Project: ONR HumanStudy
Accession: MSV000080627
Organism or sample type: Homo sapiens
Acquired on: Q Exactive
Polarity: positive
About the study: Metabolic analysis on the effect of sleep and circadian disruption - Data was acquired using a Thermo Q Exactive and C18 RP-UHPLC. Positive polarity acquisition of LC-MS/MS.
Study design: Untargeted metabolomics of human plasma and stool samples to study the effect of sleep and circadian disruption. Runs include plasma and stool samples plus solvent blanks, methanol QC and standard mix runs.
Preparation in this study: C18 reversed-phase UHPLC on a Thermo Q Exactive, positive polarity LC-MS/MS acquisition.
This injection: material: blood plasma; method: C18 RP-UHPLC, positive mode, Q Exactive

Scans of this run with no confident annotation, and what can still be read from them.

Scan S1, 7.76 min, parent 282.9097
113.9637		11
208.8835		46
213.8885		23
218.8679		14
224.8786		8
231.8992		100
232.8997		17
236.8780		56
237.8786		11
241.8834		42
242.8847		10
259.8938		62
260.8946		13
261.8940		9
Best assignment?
Reads as inorganic or metal-containing ion. Estimated probability 0.80.

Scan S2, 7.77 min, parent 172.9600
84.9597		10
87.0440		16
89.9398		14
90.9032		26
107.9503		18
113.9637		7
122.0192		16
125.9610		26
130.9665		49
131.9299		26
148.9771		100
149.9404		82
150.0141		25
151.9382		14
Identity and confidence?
Reads as inorganic or metal-containing ion. Estimated probability 0.80.

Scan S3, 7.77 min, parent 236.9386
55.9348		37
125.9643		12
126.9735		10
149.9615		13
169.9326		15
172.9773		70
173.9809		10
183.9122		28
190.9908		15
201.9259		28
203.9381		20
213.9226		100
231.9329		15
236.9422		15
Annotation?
Reads as inorganic or metal-containing ion. Estimated probability 0.80.

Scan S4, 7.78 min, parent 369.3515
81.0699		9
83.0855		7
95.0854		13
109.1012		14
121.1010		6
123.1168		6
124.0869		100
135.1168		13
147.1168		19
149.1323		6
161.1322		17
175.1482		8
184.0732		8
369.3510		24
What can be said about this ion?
The ion is C27H45+. Some main peaks are unassigned, so the spectrum may be mixed.

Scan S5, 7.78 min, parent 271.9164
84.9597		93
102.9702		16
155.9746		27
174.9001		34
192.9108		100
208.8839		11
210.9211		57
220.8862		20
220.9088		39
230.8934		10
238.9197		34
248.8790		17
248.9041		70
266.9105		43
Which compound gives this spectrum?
Reads as inorganic or metal-containing ion. Estimated probability 0.80.

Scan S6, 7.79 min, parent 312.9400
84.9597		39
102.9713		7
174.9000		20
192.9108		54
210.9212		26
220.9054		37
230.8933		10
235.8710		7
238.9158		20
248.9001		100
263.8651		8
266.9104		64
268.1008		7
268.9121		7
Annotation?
Reads as inorganic or metal-containing ion. Estimated probability 0.80.

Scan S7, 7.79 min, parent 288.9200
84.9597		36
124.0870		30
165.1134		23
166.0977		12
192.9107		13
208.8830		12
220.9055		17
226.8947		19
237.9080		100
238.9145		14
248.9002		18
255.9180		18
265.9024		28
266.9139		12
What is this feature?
Reads as inorganic or metal-containing ion. Estimated probability 0.80.

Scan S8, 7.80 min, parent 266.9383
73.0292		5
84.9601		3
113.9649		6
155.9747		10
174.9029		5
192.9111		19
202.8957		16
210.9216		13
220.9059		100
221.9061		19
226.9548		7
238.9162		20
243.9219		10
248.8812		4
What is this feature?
Reads as inorganic or metal-containing ion. Estimated probability 0.80.
